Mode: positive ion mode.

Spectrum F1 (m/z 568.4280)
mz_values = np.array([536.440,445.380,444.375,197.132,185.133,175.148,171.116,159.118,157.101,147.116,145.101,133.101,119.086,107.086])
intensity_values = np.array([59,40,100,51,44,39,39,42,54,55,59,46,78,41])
By mass alone: 171.116 C13H15+, 159.118 C12H15+, 157.101 C12H13+, 145.101 C11H13+, 133.101 C10H13+, 119.086 C9H11+, 107.086 C8H11+. Eluted at 11.7 min.

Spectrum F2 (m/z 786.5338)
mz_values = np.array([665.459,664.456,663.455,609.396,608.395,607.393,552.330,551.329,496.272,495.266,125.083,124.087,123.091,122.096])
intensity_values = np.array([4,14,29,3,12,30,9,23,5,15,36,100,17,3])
By mass alone: 124.087 C6H10N3+, 123.091 C7H11N2+. Eluted at 11.8 min.

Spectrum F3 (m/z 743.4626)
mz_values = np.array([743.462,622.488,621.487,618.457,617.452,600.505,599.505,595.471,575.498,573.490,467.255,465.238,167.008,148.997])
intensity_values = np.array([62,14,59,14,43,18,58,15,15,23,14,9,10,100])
Candidate ion formulas, none certain: C41H69NaO8P+ (93% of fragment height). Eluted at 11.9 min.

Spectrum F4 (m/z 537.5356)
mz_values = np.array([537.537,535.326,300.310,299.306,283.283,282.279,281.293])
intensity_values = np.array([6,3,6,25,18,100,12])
label = ["C34H69N2O2+ (precursor)","","","C18H39N2O+","","C18H36NO+",""]
[M+H]+ of C34H68N2O2; a weak lead is N-[2-(hexadecanoylamino)ethyl]hexadecanamide, CCCCCCCCCCCCCCCC(=O)NCCNC(=O)CCCCCCCCCCCCCCC or something close to it. Class: Fatty Acyls. (p = 0.68). Eluted at 12.0 min.
Structure candidates for C34H68N2O2 [M+H]+, most likely first: N-[2-(hexadecanoylamino)ethyl]hexadecanamide, CCCCCCCCCCCCCCCC(=O)NCCNC(=O)CCCCCCCCCCCCCCC: 68%; not listed: 32%

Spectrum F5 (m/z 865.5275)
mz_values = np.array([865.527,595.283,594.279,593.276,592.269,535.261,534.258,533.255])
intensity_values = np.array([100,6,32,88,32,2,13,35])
label = ["C55H69N4O5+ (precursor)","","","C35H37N4O5+","C35H36N4O5+•","","","C33H33N4O3+"]
Tentative composition C55H69N4O5+. Another ion of the same compound would help confirm this. (p = 0.76). Eluted at 12.3 min.

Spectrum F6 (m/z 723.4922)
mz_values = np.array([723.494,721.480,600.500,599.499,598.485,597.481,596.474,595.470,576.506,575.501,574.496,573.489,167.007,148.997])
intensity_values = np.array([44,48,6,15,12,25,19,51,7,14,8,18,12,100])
The ion is C41H72O8P+. A better scan would help confirm this. Eluted at 12.3 min.

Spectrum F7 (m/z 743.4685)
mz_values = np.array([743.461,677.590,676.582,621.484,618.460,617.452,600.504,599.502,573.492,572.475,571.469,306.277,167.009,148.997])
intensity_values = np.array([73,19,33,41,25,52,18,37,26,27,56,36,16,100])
No annotation. Eluted at 12.3 min.

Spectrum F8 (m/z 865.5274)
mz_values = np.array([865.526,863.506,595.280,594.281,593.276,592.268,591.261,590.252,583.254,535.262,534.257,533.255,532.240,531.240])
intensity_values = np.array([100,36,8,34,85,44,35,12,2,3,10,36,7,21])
label = ["C55H69N4O5+ (precursor)","","","","C35H37N4O5+","C35H36N4O5+•","","C35H34N4O5+•","","","","C33H33N4O3+","","C33H31N4O3+"]
Tentative composition C55H69N4O5+. Another ion of the same compound would help confirm this. (p = 0.79). Eluted at 12.3 min.

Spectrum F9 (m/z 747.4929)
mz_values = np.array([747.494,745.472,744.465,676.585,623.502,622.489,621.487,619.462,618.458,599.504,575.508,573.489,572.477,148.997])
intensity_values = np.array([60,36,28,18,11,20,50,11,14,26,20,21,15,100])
label = ["C41H73NaO8P+ (precursor)","","","","C39H68NaO4+ (loss of C2H5O4P)","","","","","C39H67O4+ (loss of C2H6NaO4P)","","C37H65O4+ (loss of C4H8NaO4P)","","C2H7NaO4P+"]
Ion C41H73NaO8P+, likely [M+Na]+ of C41H73O8P; structure open. Class: Glycerophospholipids. (p = 0.87). Eluted at 12.3 min.
Structure candidates for C41H73O8P [M+Na]+, most likely first: CCCCCC=CCC=CCCCCCCCC(=O)OCC(COP(=O)(O)OCC)OC(=O)CCCCCCCC=CCC=CCCCCC: 30%; CCCCCC=CCC=CCC=CCC=CCCCC(=O)OC(COC(=O)CCCCCCCCCCCCCCC)COP(=O)(O)OCC: 11%; not listed: 59%

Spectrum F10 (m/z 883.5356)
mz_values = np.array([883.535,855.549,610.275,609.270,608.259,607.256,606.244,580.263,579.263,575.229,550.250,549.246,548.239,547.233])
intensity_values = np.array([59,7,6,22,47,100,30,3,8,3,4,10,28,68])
label = ["C55H71N4O6+ (precursor)","","","C35H37N4O6+","","C35H35N4O6+","C35H34N4O6+•","","","","","","","C33H31N4O4+"]
Ion C55H71N4O6+, likely [M+H]+ of C55H70N4O6; structure open. Class: Tetrapyrroles and derivatives. (p = 0.80). Eluted at 12.4 min.
Structure candidates for C55H70N4O6 [M+H]+, most likely first: C=CC1=C(C)C2=NC1=CC1=NC(=C(CC)C1=CO)C=C1N=C3C(=C1C)C(=O)C(C(=O)OC)C3=C1NC(=C2)C(C)C1CCC(=O)OCC=C(C)CCCC(C)CCCC1(C)CCC1C(C)C: 8%; C=Cc1c(C)c2cc3nc(c4c5[nH]c(cc6nc(cc1[nH]2)C(C=O)=C6CC)c(C)c5C(=O)C4C(=O)OC)C(CCC(=O)OCC=C(C)CCCC(C)CCCC(C)CCC=C(C)C)C3C (in silico): 3%; C=CC1=C(C)C2=NC1=CC1=NC(=CC3=NC4=C(C5=NC(=C2)C(C)C5CCC(=O)OCC=C(C)CCCC(C)CCCC(C)CCC=C(C)C)C(O)(C(=O)OC)C(=O)C4=C3C)C(CC)=C1C (in silico): 3%; not listed: 86%

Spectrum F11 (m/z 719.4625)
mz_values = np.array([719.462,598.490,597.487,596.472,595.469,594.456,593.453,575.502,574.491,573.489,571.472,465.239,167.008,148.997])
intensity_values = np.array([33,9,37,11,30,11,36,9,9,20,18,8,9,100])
label = ["C39H69NaO8P+ (precursor)","","C37H66NaO4+ (loss of C2H3O4P)","","C37H64NaO4+ (loss of C2H5O4P)","","","","","C37H65O4+ (loss of C2H4NaO4P)","","","C2H9NaO5P+","C2H7NaO4P+"]
Ion C39H69NaO8P+, likely [M+Na]+ of C39H69O8P; structure open. Class: Glycerophospholipids. (p = 0.92). Eluted at 12.6 min.
Structure candidates for C39H69O8P [M+Na]+, most likely first: CCC=CCC=CCC=CCCCCCCCC(=O)OC(COC(=O)CCCCCCCC=CCCCCCC)COP(=O)(O)OCC: 30%; CCC=CCC=CCC=CCCCCCCCCCC(=O)OC(COC(=O)CCCCCCCC=CCCCC)COP(=O)(O)OCC: 4%; CCC=CCC=CCC=CCCCCCCCC(=O)OCC(COP(=O)(O)OCC)OC(=O)CCCCCCCC=CCCCCCC (in silico): 4%; not listed: 62%

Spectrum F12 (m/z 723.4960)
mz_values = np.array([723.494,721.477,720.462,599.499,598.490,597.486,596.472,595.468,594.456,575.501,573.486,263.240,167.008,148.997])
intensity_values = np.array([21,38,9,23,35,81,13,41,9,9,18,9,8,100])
The ion is C41H72O8P+. Another ion of the same compound would help confirm this. Eluted at 12.6 min.

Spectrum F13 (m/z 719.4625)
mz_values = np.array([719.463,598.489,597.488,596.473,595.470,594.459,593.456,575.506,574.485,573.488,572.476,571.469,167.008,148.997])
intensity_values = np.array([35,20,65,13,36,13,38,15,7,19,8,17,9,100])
label = ["C39H69NaO8P+ (precursor)","","","","C37H64NaO4+ (loss of C2H5O4P)","","","C37H67O4+ (loss of C2H2NaO4P)","","","","","C2H9NaO5P+","C2H7NaO4P+"]
Tentative composition C39H69NaO8P+. (p = 0.68). Eluted at 12.6 min.
Structure candidates for C39H69O8P [M+Na]+, most likely first: CCC=CCC=CCC=CCCCCCCCC(=O)OC(COC(=O)CCCCCCCC=CCCCCCC)COP(=O)(O)OCC: 30%; not listed: 70%

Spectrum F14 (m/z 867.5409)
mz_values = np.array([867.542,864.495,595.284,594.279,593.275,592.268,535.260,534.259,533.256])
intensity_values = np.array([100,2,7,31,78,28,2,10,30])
label = ["C55H71N4O5+ (precursor)","","","","C35H37N4O5+","C35H36N4O5+•","","",""]
Tentative composition C55H71N4O5+. (p = 0.65). Eluted at 12.7 min.

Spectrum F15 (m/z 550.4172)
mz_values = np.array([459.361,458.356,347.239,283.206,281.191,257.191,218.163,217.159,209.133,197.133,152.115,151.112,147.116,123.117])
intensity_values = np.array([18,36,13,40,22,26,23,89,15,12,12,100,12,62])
By mass alone: 147.116 C11H15+, 123.117 C9H15+. Eluted at 12.7 min.

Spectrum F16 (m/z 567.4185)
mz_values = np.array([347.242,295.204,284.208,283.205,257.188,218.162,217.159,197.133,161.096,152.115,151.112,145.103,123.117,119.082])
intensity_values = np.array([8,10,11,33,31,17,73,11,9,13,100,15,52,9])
label = ["","C21H27O+","","C20H27O+","","","C15H21O+","C15H17+","C11H13O+","","C10H15O+","","C9H15+",""]
Ion C40H55O2+, likely [M+H]+ of C40H54O2; structure open. Class: Prenol lipids. (p = 0.79). Eluted at 12.7 min.
Structure candidates for C40H54O2 [M+H]+, most likely first: CC(C=CC=C(C)C=CC1=C(C)C(=O)CCC1(C)C)=CC=CC=C(C)C=CC=C(C)C=CC12OC1(C)CCCC2(C)C: 4%; CC(C=CC=CC(C)=CC=CC(C)=C1C=C2C(C)(C)CCCC2(C)O1)=CC=CC(C)=C1C=C2C(C)(C)CCCC2(C)O1: 4%; CC(C=CC=CC(C)=CC=CC(C)=CC=C1C(C)=C(O)CCC1(C)C)=CC=CC(C)=CC=C1C(C)=C(O)CCC1(C)C: 3%; not listed: 89%

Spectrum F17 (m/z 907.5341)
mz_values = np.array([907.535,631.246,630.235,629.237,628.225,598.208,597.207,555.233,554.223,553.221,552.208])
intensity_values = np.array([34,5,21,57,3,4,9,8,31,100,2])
Tentative composition C55H72N4NaO6+. (p = 0.51). Eluted at 13.0 min.
Structure candidates for C55H72N4O6 [M+Na]+, most likely first: Pheophytin-b, C=Cc1c(C)c2cc3nc(c4c5[nH]c(cc6nc(cc1[nH]2)C(C=O)=C6CC)c(C)c5C(=O)C4C(=O)OC)C(CCC(=O)OCC=C(C)CCCC(C)CCCC(C)CCCC(C)C)C3C: 12%; not listed: 88%

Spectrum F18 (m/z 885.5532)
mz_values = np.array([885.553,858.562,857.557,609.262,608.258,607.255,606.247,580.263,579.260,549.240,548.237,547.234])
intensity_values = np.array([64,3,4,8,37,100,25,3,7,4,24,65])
label = ["C55H73N4O6+ (precursor)","","C54H73N4O5+ (loss of CO)","","","C35H35N4O6+","C35H34N4O6+•","","C34H35N4O5+","","","C33H31N4O4+"]
Ion C55H73N4O6+, likely [M+H]+ of C55H72N4O6; structure open. Class: Tetrapyrroles and derivatives. (p = 0.90). Eluted at 13.1 min.
Structure candidates for C55H72N4O6 [M+H]+, most likely first: C=CC1=C(C)C2=NC1=CC1=NC(=C(CC)C1=CO)C=c1[nH]c3c(c1C)C(=O)C(C(=O)OC)C=3C1=NC(=C2)C(C)C1CCC(=O)OCC=C(C)CCCC(C)CCCC(C)CCCC(C)C: 30%; C=CC1=C(C)C2=NC1=CC1=NC(=CC3=NC4=C(C5=NC(=C2)C(C)C5CCC(=O)OCC=C(C)CCCC(C)CCCC(C)CCCC(C)C)C(O)(C(=O)OC)C(=O)C4=C3C)C(CC)=C1C: 7%; C=CC1=C2C=C3N=C(C=c4[nH]c5c(c4C)C(=O)C(C(=O)OC)C=5C4=NC(=CC(=N2)C1=CO)C(C)C4CCC(=O)OCC=C(C)CCCC(C)CCCC(C)CCCC(C)C)C(CC)=C3C: 4%; not listed: 59%

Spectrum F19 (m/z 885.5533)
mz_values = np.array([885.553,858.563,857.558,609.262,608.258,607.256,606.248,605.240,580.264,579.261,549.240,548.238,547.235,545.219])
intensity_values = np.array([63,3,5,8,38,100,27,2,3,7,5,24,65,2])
label = ["C55H73N4O6+ (precursor)","","C54H73N4O5+ (loss of CO)","","","C35H35N4O6+","C35H34N4O6+•","","","C34H35N4O5+","","","C33H31N4O4+",""]
Ion C55H73N4O6+, likely [M+H]+ of C55H72N4O6; structure open. Class: Tetrapyrroles and derivatives. (p = 0.90). Eluted at 13.1 min.
Structure candidates for C55H72N4O6 [M+H]+, most likely first: C=CC1=C(C)C2=NC1=CC1=NC(=C(CC)C1=CO)C=c1[nH]c3c(c1C)C(=O)C(C(=O)OC)C=3C1=NC(=C2)C(C)C1CCC(=O)OCC=C(C)CCCC(C)CCCC(C)CCCC(C)C: 30%; C=CC1=C(C)C2=NC1=CC1=NC(=CC3=NC4=C(C5=NC(=C2)C(C)C5CCC(=O)OCC=C(C)CCCC(C)CCCC(C)CCCC(C)C)C(O)(C(=O)OC)C(=O)C4=C3C)C(CC)=C1C: 7%; C=CC1=C2C=C3N=C(C=c4[nH]c5c(c4C)C(=O)C(C(=O)OC)C=5C4=NC(=CC(=N2)C1=CO)C(C)C4CCC(=O)OCC=C(C)CCCC(C)CCCC(C)CCCC(C)C)C(CC)=C3C: 4%; not listed: 59%

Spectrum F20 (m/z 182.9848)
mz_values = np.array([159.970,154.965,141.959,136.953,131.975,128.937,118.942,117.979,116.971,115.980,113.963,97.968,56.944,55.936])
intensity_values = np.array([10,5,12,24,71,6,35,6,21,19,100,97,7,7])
Likely inorganic or metal-containing ion. (p = 0.80). Eluted at 13.5 min.

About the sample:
Source given for the study: food metagenome
Acquired on: maXis
Preparation in this study: Standard ethanol extraction; C18 reversed-phase UHPLC; Bruker maXis Impact Q-TOF, positive polarity LC-MS/MS.
Study design: Untargeted metabolomics survey of many fruits, vegetables and herbs as part of the Global FoodOmics project. Each food item is extracted with ethanol and profiled by LC-MS/MS, with solvent blanks between samples.
Sample: extract: ethanol; method: C18 RP-UHPLC, positive mode LC-MS/MS, Bruker maXis Impact; material: curly parsley
Dataset: GFOP - Food - Plate2 fruit vegetable
Tags: Global FoodOmics, GFOP, Food, fruit, vegetable, microbiome
